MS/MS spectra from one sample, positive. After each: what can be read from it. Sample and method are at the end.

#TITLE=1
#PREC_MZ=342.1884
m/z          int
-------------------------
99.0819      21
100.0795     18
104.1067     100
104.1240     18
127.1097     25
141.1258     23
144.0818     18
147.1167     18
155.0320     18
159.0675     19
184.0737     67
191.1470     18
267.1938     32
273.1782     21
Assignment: Low-mass fragments fit 104.1067 C5H14NO+. Possible markers: 104.1067 (choline). tR 4.0 min.

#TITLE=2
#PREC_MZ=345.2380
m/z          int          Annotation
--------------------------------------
100.0893     24
111.0511     30
130.0495     82           C5H8NO3+
131.0517     35
139.0490     27           C6H7N2O2+
147.0763     59           C5H11N2O3+
163.1444     29           C7H19N2O2+
181.1562     25
231.1668     24
308.0272     25
310.2075     37
327.2266     100          C17H31N2O4+
329.2321     33
345.2357     98           C17H33N2O5+ (precursor)
Assignment: Ion formula probably C17H33N2O5+. Estimated probability 0.60. tR 4.3 min.

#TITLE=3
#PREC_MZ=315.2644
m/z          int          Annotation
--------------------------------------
85.0261      2
212.2007     100          C13H26NO+
213.2048     17
315.2647     17           C17H35N2O3+ (precursor)
Assignment: Ion formula probably C17H35N2O3+. Estimated probability 0.56. tR 4.0 min.
Chance of each structure: 2-[3-(decanoylamino)propyl-dimethylazaniumyl]acetate, CCCCCCCCCC(=O)NCCC[N+](C)(C)CC(=O)[O-] as [M+H]+ 0.15; carboxymethyl-[3-(decanoylamino)propyl]-dimethylazanium, CCCCCCCCCC(=O)NCCC[N+](C)(C)CC(=O)O as [M]+ 0.04; not listed 0.81

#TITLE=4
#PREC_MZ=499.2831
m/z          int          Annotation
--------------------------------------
149.0964     12           C10H13O+
171.1171     23           C13H15+
179.0490     35
202.1665     13
208.0670     12
215.1765     16           C11H23N2O2+
285.2201     14
303.2304     53
321.2430     29
464.2829     44
465.2867     16
482.2494     13
497.2385     15
499.2843     100          C25H43N2O6S+ (precursor)
Assignment: Tentatively Leukotriene D-3, CCCCCCCCC=CC=CC=CC(SCC(N)C(=O)NCC(=O)O)C(O)CCCC(=O)O or a related isomer (C25H42N2O6S, [M+H]+). Estimated probability 0.68. tR 4.4 min.
Chance of each structure for C25H42N2O6S [M+H]+: Leukotriene D-3, CCCCCCCCC=CC=CC=CC(SCC(N)C(=O)NCC(=O)O)C(O)CCCC(=O)O 0.68; not listed 0.32

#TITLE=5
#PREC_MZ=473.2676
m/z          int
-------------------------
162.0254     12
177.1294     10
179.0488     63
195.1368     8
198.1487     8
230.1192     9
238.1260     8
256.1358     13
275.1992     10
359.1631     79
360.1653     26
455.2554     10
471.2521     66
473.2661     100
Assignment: Neutral losses: H2O to 455.2554. Candidate ion formulas, none certain: C23H41N2O6S+ (89% of fragment height); C26H37N2O6+ (93% of fragment height). tR 4.1 min.

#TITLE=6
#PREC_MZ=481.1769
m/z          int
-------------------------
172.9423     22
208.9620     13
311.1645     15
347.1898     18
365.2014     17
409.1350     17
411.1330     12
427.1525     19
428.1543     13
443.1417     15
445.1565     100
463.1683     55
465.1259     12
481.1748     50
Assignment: Neutral losses: H2O to 463.1683, 2 H2O to 445.1565. tR 4.2 min.

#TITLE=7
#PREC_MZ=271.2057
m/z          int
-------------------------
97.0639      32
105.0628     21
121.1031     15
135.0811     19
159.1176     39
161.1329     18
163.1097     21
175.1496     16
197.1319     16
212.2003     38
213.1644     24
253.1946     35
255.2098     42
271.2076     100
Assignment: The ion is C19H27O+. tR 4.1 min.

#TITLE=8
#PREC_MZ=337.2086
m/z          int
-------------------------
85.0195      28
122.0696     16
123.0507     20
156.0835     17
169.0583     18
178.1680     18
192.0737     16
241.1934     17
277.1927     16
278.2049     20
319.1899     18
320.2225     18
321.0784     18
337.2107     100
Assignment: Ion formula probably C16H30N2NaO4+. Another ion of the same compound would help confirm this. tR 4.4 min.

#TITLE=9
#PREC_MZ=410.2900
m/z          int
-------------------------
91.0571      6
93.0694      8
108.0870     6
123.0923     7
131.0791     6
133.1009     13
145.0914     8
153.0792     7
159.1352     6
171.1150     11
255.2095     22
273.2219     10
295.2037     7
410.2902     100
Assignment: Ion formula probably C23H40NO5+. tR 4.2 min.

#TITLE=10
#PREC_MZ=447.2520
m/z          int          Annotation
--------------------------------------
135.1205     8
162.0218     16           C5H8NO3S+
173.1307     8            C13H17+
233.1899     14           C16H25O+
251.2017     9            C16H27O2+
252.2033     9
260.1676     8            C13H26NO2S+
269.2133     12           C16H29O3+
412.2165     12           C21H34NO5S+
413.2171     8
429.2437     32           C21H37N2O5S+
430.2411     11
445.2293     9
447.2518     100          C21H39N2O6S+ (precursor)
Assignment: Likely formula C21H38N2O6S ([M+H]+, ion C21H39N2O6S+). Class: Carboxylic acids and derivatives. This scan alone may not settle the call. Estimated probability 0.81. tR 4.1 min.

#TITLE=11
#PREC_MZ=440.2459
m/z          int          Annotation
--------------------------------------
157.0639     9            C11H9O+
159.1164     13           C12H15+
171.1143     10
187.1116     9            C13H15O+
203.1419     12           C14H19O+
205.1212     19           C13H17O2+
283.2040     8            C20H27O+
301.2194     20
319.2272     29
320.2274     9            C16H34NO3S+
324.1225     8
326.1389     10           C16H24NO4S+
438.2249     12
440.2470     100          C23H38NO5S+ (precursor)
Assignment: Ion formula probably C23H38NO5S+. This scan alone may not settle the call. Estimated probability 0.82. tR 4.3 min.
Chance of each structure for C23H37NO5S [M+H]+: 14,15-LTE4 (LMFA03020033), CCCCCC(O)C(C=CC=CC=CCC=CCCCC(=O)O)SCC(N)C(=O)O 0.22; not listed 0.78

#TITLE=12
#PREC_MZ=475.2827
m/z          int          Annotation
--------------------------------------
93.0704      5            C7H9+
95.0837      9            C7H11+
116.0175     7            C4H6NOS+
151.1137     8            C10H15O+
161.1337     18           C12H17+
162.0219     28           C5H8NO3S+
179.0481     100
179.1423     9            C12H19O+
180.0527     11
181.0443     9
197.1534     12           C12H21O2+
295.2204     8            C17H31N2S+
473.2656     28
475.2835     57           C23H43N2O6S+ (precursor)
Assignment: Likely formula C23H42N2O6S ([M+H]+, ion C23H43N2O6S+). Class: Carboxylic acids and derivatives. Estimated probability 0.79. tR 4.2 min.

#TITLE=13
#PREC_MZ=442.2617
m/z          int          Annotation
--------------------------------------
117.0677     7
142.9398     14
171.1178     22           C13H15+
186.1283     8            C13H16N+
197.1287     7
198.1289     7
223.1708     12           C14H23O2+
285.2210     11           C20H29O+
303.2319     30
304.2395     10
321.2441     30
328.1589     10           C16H26NO4S+
424.2486     11           C23H38NO4S+
442.2620     100          C23H40NO5S+ (precursor)
Assignment: Ion formula probably C23H40NO5S+. Estimated probability 0.65. tR 4.5 min.
Chance of each structure for C23H39NO5S [M+H]+: Leukotriene E3, CCCCCCCCC=CC=CC=CC(SCC(N)C(=O)O)C(O)CCCC(=O)O 0.19; CCCCCC=CCC=CC=CCCC(SCC(N)C(=O)O)C(O)CCCC(=O)O 0.03; not listed 0.78

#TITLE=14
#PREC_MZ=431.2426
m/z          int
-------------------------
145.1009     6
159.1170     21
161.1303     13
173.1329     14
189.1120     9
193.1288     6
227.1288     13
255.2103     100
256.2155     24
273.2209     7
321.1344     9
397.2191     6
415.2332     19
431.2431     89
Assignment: Neutral losses: C6H8O6 to 255.2103. Candidate ion formulas, none certain: C26H31N4O2+ (90% of fragment height). tR 4.3 min.

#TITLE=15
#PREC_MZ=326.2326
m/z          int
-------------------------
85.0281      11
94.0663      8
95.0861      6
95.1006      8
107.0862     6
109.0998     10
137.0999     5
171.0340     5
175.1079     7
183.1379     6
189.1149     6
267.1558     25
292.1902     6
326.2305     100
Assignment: Ion formula probably C18H32NO4+. tR 4.2 min.

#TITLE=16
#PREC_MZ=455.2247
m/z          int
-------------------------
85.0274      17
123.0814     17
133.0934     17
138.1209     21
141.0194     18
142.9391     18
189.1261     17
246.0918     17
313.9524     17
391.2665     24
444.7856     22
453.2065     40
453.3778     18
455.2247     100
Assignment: Ion formula probably C21H36NaO9+. Another ion of the same compound would help confirm this. Much of the strong signal is not assigned to this ion. tR 4.3 min.

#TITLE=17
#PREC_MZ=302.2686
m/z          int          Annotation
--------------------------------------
95.0858      7            C7H11+
147.1155     10           C11H15+
183.1772     9
234.2625     8
236.2368     30           C16H30N+
237.2389     17
246.2214     13
248.2398     18           C17H30N+
264.2339     22
266.2477     100          C17H32NO+
267.2488     18
283.2421     8
284.2603     27           C17H34NO2+
302.2687     17           C17H36NO3+ (precursor)
Assignment: A weak lead: SPB 17:1;O3, C17H35NO3, [M+H]+. Estimated probability 0.63. tR 4.5 min.

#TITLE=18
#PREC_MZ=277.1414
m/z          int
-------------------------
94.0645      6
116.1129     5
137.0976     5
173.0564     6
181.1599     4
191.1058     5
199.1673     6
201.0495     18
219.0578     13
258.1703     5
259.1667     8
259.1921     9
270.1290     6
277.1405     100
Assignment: Ion formula probably C14H22NaO4+. Another ion of the same compound would help confirm this. tR 4.5 min.

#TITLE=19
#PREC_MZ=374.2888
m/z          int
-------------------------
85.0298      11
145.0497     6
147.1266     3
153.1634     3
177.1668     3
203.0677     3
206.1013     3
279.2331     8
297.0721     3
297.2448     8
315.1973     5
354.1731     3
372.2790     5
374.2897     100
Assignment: Low-mass fragments fit 153.1634 C11H21+, 85.0298 C4H5O2+. Candidate ion formulas, none certain: C20H40NO5+ (56% of fragment height). tR 4.5 min.

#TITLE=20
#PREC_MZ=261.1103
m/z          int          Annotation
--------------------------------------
106.0349     6
106.0492     5
115.0767     7            C6H11O2+
133.0636     5
133.1003     8
139.0353     6            C5H8NaO3+
139.0752     7            C8H11O2+
151.0771     14           C9H11O2+
159.1229     5
205.0504     8
215.0593     6
232.0705     6
243.1703     7
261.1087     100          C13H18NaO4+ (precursor)
Assignment: Likely formula C13H18O4 ([M+Na]+, ion C13H18NaO4+). Another ion of the same compound would help confirm this. Estimated probability 0.89. tR 4.1 min.

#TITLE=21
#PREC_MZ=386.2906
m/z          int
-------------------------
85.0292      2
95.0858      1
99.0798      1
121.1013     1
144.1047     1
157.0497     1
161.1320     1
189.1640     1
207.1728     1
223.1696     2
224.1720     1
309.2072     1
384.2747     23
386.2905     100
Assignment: Ion formula probably C21H40NO5+. tR 4.2 min.

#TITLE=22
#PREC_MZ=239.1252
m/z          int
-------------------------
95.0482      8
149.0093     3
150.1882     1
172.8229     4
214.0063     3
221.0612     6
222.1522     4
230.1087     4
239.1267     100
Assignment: Ion formula probably C13H19O4+. This scan alone may not settle the call. tR 4.3 min.

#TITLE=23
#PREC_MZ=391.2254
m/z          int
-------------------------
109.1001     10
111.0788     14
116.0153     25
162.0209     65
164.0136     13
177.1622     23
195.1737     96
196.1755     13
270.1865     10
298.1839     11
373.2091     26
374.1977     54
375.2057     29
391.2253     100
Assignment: Neutral losses: NH3 to 374.1977. Candidate ion formulas, none certain: C18H35N2O5S+ (87% of fragment height). tR 4.3 min.

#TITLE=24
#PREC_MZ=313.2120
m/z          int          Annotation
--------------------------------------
85.0283      27           C4H5O2+
97.0997      10           C7H13+
129.0660     25           C5H9N2O2+
130.0498     75           C5H8NO3+
131.0549     11
144.1021     12           C7H14NO2+
147.0778     42           C5H11N2O3+
167.1440     19           C11H19O+
184.1684     12           C11H22NO+
222.1818     13
257.1754     23           C14H25O4+
296.1825     20           C16H26NO4+
297.1871     9
313.2120     100          C16H29N2O4+ (precursor)
Assignment: Likely formula C16H28N2O4 ([M+H]+, ion C16H29N2O4+). Class: Carboxylic acids and derivatives. Estimated probability 0.87. tR 4.3 min.

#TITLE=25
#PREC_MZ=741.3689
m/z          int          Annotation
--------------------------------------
159.1169     8            C12H15+
185.1337     7            C14H17+
199.1487     11           C15H19+
255.2106     100          C19H27+
256.2149     28
273.2208     68           C19H29O+
274.2269     11
291.2309     10           C19H31O2+
353.1788     26
354.1849     10
371.1889     35
416.2451     9
643.4070     8            C38H59O6S+
661.4127     10           C38H61O7S+
Assignment: Ion formula probably C38H61O10S2+. Another ion of the same compound would help confirm this. Estimated probability 0.73. tR 4.2 min.

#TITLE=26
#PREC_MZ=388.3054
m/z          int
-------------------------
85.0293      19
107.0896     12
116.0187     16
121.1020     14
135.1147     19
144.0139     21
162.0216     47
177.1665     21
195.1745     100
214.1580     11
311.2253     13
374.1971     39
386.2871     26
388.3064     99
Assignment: Ion formula probably C21H42NO5+. tR 4.4 min.

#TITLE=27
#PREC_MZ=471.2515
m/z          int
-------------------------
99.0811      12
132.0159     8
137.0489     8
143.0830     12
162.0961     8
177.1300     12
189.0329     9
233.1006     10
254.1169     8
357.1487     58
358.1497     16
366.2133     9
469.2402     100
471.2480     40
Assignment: Unassigned. tR 4.4 min.

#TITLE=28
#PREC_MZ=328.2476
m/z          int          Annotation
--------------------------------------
85.0274      15           C4H5O2+
111.0805     4            C7H11O+
121.0307     3
130.0483     3            C5H8NO3+
143.0699     3            C7H11O3+
144.1045     5
167.1434     6            C11H19O+
191.1111     3
226.2167     12           C14H28NO+
227.2384     3            C15H31O+
269.1729     13           C15H25O4+
270.1790     4
326.2344     3
328.2481     100          C18H34NO4+ (precursor)
Assignment: Ion formula probably C18H34NO4+. Class: Fatty Acyls. Estimated probability 0.80. tR 4.3 min.

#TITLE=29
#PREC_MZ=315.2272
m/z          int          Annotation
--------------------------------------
95.0853      43           C7H11+
101.0704     26           C4H9N2O+
109.1011     13           C8H13+
110.1050     25
129.0661     51           C5H9N2O2+
130.0493     100          C5H8NO3+
147.0762     62           C5H11N2O3+
148.0839     15
151.1477     32           C11H19+
184.1721     13
186.1790     13
212.2013     17           C13H26NO+
229.2068     17
315.2304     61           C16H31N2O4+ (precursor)
Assignment: Likely formula C16H30N2O4 ([M+H]+, ion C16H31N2O4+). Class: Carboxylic acids and derivatives. Estimated probability 0.83. tR 4.4 min.
Chance of each structure for C16H30N2O4 [M+H]+: 5-amino-5-oxo-2-(undecanoylamino)pentanoic acid, CCCCCCCCCCC(=O)NC(CCC(N)=O)C(=O)O 0.38; not listed 0.62

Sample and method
Sample origin: Homo sapiens
MS platform: maXis
Time: Week 7
Method: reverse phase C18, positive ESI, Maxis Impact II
Clinical group: healthy
Material: skin swab, armpit
Title: Lululemon clothes study
